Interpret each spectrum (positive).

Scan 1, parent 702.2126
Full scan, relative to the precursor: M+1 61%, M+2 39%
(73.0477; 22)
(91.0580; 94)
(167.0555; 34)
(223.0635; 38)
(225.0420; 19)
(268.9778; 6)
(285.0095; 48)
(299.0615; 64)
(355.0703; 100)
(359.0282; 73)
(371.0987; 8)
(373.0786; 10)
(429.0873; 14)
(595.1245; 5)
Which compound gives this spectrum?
Reads as siloxane background ion. Eluted at 141 s.

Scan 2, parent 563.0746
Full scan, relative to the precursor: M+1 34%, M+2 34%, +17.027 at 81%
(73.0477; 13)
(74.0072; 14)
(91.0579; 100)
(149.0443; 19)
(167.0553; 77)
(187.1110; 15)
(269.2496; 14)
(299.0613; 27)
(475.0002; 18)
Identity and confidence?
Reads as siloxane background ion. Eluted at 151 s.

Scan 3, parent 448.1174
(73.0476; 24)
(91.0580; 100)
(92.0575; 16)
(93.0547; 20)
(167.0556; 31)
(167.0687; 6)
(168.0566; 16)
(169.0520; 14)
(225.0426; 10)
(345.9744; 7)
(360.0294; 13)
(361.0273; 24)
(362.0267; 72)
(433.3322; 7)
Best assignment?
Reads as metal adduct ion. Eluted at 143 s.

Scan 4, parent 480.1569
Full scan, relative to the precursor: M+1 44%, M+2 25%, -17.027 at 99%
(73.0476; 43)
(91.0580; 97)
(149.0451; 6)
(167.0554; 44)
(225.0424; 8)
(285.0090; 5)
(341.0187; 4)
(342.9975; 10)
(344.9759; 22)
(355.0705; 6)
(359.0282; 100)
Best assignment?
Reads as siloxane background ion. Eluted at 140 s.

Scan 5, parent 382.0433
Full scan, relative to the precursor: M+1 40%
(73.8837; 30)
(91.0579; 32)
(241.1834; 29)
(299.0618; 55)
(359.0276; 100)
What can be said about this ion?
Reads as siloxane background ion. A better scan would help confirm this. Eluted at 144 s.

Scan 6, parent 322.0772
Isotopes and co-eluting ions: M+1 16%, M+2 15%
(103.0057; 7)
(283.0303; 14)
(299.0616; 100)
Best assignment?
Reads as siloxane background ion. A better scan would help confirm this. Eluted at 146 s.

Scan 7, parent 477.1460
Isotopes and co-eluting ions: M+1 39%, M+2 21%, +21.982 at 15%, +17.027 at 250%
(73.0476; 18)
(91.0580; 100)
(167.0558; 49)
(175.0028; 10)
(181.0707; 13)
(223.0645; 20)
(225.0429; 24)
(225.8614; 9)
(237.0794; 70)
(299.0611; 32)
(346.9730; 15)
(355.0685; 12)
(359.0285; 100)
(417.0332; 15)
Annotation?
Reads as siloxane background ion. Eluted at 141 s.

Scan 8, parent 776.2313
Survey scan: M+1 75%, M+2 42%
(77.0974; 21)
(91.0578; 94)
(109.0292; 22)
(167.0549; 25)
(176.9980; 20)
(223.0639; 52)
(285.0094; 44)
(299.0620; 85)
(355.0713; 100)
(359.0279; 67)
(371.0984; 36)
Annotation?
Reads as siloxane background ion. Eluted at 148 s.

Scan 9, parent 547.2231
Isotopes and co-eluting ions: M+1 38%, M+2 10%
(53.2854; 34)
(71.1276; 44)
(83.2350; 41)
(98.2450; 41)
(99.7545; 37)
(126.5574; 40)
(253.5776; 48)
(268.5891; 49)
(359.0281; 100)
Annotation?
Reads as siloxane background ion. A better scan would help confirm this. Eluted at 146 s.

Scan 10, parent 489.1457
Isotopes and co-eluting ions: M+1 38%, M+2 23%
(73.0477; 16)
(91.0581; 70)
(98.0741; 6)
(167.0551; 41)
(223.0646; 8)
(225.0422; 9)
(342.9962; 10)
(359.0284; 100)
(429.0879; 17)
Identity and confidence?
Reads as siloxane background ion. Eluted at 143 s.

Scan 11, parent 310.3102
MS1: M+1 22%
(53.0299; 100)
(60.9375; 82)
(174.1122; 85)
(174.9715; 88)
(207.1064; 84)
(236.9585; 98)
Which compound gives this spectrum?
Ion formula C20H40NO+; adduct and structure open. A better scan would help confirm this. Some main peaks are unassigned, so the spectrum may be mixed. Eluted at 147 s.

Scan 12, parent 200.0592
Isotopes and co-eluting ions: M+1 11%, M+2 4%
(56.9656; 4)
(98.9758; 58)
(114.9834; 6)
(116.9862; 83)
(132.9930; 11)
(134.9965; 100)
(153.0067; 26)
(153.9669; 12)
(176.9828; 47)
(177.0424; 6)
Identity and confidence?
Likely calcium adduct ion: CaC8H13N2Na+. Eluted at 148 s.

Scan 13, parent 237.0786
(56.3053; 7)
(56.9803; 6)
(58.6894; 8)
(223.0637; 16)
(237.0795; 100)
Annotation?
Reads as siloxane background ion. A better scan would help confirm this. Eluted at 146 s.

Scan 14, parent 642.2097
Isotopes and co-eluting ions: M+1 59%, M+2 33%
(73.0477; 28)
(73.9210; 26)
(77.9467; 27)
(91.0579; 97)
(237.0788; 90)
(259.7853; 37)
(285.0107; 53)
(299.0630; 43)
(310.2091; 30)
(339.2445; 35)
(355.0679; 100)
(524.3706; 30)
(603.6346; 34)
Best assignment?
Reads as siloxane background ion. Eluted at 149 s.

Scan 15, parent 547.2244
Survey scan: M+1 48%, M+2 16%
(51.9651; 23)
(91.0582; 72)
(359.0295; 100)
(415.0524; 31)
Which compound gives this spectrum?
Reads as siloxane background ion. Eluted at 137 s.

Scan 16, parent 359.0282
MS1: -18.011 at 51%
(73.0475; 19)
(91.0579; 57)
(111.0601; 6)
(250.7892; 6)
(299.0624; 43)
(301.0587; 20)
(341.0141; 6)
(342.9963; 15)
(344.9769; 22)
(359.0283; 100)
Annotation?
Reads as siloxane background ion. Eluted at 140 s.

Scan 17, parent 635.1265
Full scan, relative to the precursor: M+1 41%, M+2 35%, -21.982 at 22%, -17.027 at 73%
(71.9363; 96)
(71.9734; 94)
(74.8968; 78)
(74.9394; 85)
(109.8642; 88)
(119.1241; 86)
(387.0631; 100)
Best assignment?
Reads as inorganic or metal-containing ion. Eluted at 135 s.

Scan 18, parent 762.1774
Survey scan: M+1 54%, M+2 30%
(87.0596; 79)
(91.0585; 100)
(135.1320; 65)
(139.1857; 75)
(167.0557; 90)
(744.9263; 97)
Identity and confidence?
Reads as siloxane background ion. A better scan would help confirm this. Eluted at 144 s.

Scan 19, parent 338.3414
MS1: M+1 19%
(57.0707; 15) C4H9+
(69.0705; 19) C5H9+
(71.0863; 11) C5H11+
(81.0705; 12) C6H9+
(83.0861; 18) C6H11+
(97.1018; 23) C7H13+
(100.0762; 13) C5H10NO+
(109.1015; 12) C8H13+
(111.1172; 13) C8H15+
(135.1171; 10) C10H15+
(299.0615; 100)
(303.3040; 11) C22H39+
(321.3149; 12) C22H41O+
(338.3422; 28) precursor
Which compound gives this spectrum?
Ion formula C22H44NO+; adduct and structure open. Likely class: Fatty Acyls. Eluted at 136 s.

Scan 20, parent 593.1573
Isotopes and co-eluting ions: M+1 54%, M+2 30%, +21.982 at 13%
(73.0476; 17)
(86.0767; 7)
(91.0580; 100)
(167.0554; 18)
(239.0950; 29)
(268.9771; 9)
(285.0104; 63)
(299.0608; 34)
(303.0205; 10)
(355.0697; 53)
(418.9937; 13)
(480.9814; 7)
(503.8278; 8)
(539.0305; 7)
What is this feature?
Reads as siloxane background ion. Eluted at 139 s.

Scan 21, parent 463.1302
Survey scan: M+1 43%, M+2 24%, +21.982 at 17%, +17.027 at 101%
(73.0476; 51)
(91.0580; 100) C4H11S+
(149.0446; 7)
(167.0554; 41)
(225.0426; 8)
(285.0101; 5)
(299.0604; 6)
(324.9868; 5)
(342.9971; 12)
(344.9763; 16)
(359.0281; 50)
Annotation?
Tentative composition C23H22F3N2O3S+. Likely class: Organooxygen compounds. Eluted at 140 s.

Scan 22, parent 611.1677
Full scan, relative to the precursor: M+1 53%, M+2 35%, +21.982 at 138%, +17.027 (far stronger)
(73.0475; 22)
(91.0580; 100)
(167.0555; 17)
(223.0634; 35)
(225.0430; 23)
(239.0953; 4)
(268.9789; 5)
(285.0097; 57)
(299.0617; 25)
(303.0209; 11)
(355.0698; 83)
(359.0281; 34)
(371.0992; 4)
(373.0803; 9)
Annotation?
Reads as siloxane background ion. Eluted at 141 s.

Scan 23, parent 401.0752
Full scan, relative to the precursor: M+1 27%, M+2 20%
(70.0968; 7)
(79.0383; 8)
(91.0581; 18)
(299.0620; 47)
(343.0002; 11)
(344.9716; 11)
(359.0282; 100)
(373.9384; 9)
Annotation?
Reads as siloxane background ion. Eluted at 140 s.

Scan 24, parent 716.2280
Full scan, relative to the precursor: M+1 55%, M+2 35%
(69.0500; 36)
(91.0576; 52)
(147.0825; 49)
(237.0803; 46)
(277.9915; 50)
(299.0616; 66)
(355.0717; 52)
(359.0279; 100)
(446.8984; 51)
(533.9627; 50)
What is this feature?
Reads as siloxane background ion. A better scan would help confirm this. Eluted at 150 s.

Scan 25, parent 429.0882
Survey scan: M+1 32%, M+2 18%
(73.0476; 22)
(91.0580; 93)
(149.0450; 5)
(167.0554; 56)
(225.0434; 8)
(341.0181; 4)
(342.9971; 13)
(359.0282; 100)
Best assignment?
Reads as siloxane background ion. Eluted at 142 s.

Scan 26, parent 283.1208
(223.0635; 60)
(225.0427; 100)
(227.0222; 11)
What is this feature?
Reads as siloxane background ion. Eluted at 144 s.

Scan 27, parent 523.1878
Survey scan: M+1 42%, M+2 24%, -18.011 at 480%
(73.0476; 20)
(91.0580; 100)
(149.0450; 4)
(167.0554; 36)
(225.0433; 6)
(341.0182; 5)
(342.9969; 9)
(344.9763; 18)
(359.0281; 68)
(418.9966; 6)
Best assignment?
Reads as siloxane background ion. Eluted at 140 s.

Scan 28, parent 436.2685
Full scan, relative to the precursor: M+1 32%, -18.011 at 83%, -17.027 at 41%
(60.9112; 13)
(68.9283; 11)
(135.0805; 23) C9H11O+
(209.1174; 100) C12H17O3+
(268.1166; 14)
(281.2332; 14)
(391.7394; 15)
(418.9168; 16)
What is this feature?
Likely CC(C)OCC(O)COc1ccc(C(C)(C)c2ccc(OCC(O)CO)cc2)cc1 (C24H34O6, [M+NH4]+). Likely class: Benzene and substituted derivatives. A better scan would help confirm this. Eluted at 144 s.
Ranked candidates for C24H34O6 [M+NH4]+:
- CC(C)OCC(O)COc1ccc(C(C)(C)c2ccc(OCC(O)CO)cc2)cc1: 0.73
- not listed: 0.27

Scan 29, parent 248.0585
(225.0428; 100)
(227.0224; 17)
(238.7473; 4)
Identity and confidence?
Reads as siloxane background ion. A better scan would help confirm this. Eluted at 143 s.

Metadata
Organism: Homo sapiens
Acquired on: Thermo Scientific Q Exactive Orbitrap
Treatment: intracerebroventricular transplantation of allogeneic neural stem cells
Clinical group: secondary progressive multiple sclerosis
Time: run-in start (before transplantation)
Method: lipidomics positive mode
Material: cerebrospinal fluid
Run details: time group: START
Study: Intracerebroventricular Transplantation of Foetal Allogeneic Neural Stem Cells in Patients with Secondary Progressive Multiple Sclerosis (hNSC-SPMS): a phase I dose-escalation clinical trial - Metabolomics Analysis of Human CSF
